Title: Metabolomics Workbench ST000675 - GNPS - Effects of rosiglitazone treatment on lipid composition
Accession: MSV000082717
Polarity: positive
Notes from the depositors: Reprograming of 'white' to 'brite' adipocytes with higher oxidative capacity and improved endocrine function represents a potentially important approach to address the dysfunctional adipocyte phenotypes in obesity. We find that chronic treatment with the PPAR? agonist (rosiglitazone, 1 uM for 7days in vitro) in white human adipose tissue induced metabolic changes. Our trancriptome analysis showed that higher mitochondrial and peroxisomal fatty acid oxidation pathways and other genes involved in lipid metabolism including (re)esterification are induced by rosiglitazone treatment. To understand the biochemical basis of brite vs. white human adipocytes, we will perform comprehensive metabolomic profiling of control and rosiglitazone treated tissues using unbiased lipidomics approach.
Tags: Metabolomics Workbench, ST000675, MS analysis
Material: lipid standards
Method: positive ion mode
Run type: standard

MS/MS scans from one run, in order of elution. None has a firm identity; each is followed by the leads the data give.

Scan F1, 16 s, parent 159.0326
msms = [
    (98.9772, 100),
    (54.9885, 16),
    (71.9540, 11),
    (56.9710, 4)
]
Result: Reads as inorganic or metal-containing ion.

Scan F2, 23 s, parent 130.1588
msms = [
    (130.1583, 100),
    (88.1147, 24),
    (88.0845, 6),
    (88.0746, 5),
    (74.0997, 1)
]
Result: Composition C8H20N+; not identified further. A better scan would help confirm this.

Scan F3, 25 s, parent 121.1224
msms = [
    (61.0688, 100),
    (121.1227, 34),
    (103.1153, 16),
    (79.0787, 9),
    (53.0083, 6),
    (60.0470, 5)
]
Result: Best ion formula, uncertain: C6H17O2+. Much of the strong signal is not assigned to this ion.

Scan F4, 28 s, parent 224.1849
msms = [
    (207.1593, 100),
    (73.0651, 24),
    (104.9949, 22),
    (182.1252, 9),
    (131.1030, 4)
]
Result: Best ion formula, uncertain: C10H26NO4+. This spectrum alone may not be enough to confirm it.
Peak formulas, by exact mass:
207.1593 = C10H23O4+ (loss of NH3)
73.0651 = C4H9O+

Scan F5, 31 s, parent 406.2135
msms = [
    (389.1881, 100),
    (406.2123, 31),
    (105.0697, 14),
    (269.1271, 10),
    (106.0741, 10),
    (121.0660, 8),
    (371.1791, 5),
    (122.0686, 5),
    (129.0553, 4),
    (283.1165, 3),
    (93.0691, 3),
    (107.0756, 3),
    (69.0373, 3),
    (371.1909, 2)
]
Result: Best ion formula, uncertain: C22H30NO6+. What was isolated is the M+2 isotope of that ion.

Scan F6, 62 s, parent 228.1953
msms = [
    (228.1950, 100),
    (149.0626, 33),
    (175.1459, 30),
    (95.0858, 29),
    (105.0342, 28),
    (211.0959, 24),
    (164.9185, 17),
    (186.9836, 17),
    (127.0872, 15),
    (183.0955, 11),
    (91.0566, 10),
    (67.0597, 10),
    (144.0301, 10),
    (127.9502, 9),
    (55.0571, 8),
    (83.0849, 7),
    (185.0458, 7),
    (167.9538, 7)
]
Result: Best ion formula, uncertain: C13H26NO2+. This spectrum alone may not be enough to confirm it.

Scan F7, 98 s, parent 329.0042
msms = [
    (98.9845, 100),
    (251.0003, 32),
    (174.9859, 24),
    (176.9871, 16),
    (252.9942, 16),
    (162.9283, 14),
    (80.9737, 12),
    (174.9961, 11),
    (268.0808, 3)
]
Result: No formula scored well. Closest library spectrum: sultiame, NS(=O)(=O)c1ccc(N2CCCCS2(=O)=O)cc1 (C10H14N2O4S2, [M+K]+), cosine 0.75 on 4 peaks; too weak to name it.

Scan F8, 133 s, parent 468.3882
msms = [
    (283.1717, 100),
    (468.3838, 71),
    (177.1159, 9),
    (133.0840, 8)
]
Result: Composition C24H54NO7+; not identified further. A better scan would help confirm this.
